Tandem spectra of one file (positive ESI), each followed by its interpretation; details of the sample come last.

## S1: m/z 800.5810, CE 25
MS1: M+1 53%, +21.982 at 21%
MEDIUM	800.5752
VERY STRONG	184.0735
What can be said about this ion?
Probably PC 36:3;O, C44H82NO9P, as [M+H]+. (p = 0.74). Observed at 384 s.

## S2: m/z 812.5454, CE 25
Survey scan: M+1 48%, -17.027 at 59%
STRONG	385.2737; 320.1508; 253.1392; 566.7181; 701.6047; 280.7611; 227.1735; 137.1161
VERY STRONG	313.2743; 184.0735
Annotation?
Tentative composition C44H79NO10P+. Likely class: Glycerophospholipids. (p = 0.85). Observed at 384 s.

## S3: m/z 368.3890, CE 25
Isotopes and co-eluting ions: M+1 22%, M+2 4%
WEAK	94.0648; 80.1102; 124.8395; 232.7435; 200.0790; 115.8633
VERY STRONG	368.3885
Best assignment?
Tentative composition C24H50NO+. Observed at 385 s.

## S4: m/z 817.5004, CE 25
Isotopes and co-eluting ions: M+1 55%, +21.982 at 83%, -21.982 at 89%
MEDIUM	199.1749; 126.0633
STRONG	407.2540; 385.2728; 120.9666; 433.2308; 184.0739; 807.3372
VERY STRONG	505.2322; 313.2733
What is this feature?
Tentative composition C44H75NaO10P+. A better scan would help confirm this. Observed at 386 s.

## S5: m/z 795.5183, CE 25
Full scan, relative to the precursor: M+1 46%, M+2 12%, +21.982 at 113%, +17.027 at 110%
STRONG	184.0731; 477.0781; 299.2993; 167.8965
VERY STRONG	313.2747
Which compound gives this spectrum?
Tentative composition C44H76O10P+. Observed at 386 s.

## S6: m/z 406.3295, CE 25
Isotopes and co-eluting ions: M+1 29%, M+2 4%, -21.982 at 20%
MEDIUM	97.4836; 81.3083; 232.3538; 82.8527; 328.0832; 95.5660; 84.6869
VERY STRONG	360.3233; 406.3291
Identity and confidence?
Tentative composition C23H45NNaO3+. A better scan would help confirm this. Observed at 387 s.

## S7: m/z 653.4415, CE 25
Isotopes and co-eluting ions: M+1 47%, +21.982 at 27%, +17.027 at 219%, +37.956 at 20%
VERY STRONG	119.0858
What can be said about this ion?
Tentative composition C40H61O7+. Another ion of the same compound would help confirm this. (p = 0.75). Observed at 387 s.

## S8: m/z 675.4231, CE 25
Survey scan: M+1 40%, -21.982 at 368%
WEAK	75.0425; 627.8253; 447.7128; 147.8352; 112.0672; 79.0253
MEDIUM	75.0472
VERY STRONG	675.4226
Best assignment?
Tentative composition C40H60NaO7+. Another ion of the same compound would help confirm this. Observed at 388 s.

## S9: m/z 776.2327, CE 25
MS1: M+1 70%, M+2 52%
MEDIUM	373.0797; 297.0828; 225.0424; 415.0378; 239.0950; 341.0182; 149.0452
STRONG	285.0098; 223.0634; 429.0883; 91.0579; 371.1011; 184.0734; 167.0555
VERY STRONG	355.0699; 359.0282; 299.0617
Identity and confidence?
Reads as siloxane background ion. (p = 0.95). Observed at 389 s.

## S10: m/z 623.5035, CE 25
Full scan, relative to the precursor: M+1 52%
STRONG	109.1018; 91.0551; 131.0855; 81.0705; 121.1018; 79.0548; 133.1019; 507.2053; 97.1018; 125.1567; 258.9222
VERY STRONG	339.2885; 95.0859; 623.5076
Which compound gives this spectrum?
Tentative composition C41H67O4+. A better scan would help confirm this. (p = 0.71). Observed at 389 s.

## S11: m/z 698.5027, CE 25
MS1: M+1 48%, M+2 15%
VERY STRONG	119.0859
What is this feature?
By mass alone: 119.0859 C9H11+. Candidate ion formulas, none certain: C39H72NO7S+ 0.19. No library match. Observed at 390 s.

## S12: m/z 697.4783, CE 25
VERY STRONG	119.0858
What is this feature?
By mass alone: 119.0858 C9H11+. Candidate ion formulas, none certain: C37H71NaO8P+ 0.60. The first would be C37H71O8P as [M+Na]+. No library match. Observed at 390 s.

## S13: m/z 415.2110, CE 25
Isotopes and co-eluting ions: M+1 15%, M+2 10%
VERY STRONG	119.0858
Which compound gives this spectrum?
Tentative composition C24H31O6+. A better scan would help confirm this. (p = 0.89). Observed at 391 s.
Candidates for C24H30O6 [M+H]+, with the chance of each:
Dimethyldibenzylidene sorbitol, Cc1ccc(C2OC3COC(c4ccc(C)c(C)c4)OC3C(C(O)CO)O2)cc1C 0.22
CCc1ccc(C2OC3COC(c4ccc(CC)cc4)OC3C(C(O)CO)O2)cc1 0.07
other 0.71

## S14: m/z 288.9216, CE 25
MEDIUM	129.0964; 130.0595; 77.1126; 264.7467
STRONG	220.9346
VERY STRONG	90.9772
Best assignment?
Reads as inorganic or metal-containing ion. (p = 0.65). Observed at 391 s.

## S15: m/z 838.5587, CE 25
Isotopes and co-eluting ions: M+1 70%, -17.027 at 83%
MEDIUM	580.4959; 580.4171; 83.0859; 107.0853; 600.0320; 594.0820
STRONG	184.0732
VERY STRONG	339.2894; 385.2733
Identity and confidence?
Ion formula C46H81NO10P+; adduct and structure open. (p = 0.99). Observed at 391 s.

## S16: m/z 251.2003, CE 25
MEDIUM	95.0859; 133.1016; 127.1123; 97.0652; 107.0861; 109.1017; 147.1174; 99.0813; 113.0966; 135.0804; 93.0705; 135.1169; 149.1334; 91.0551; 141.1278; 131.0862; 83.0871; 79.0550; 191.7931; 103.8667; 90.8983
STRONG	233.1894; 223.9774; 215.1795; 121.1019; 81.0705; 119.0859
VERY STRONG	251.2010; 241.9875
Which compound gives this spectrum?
Mass differences fit 2 H2O to 215.1795. Fragments: 215.1795 C16H23+, 133.1016 C10H13+, 121.1019 C9H13+, 119.0859 C9H11+, 95.0859 C7H11+, 81.0705 C6H9+. Ion formula C16H27O2+; adduct and structure open. (p = 0.91). Observed at 392 s.

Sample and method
MS platform: Thermo Q Exactive Orbitrap
This injection: run type: pooled QC; method: positive ion mode; chromatography: Reversed phase; ACQUITY UPLC CSH C18 (150 x 2.1mm,1.7um); material: Renal cancer cells (RCC4); sample source: Renal cancer cells (RCC4) Factor Value[Ion
Project: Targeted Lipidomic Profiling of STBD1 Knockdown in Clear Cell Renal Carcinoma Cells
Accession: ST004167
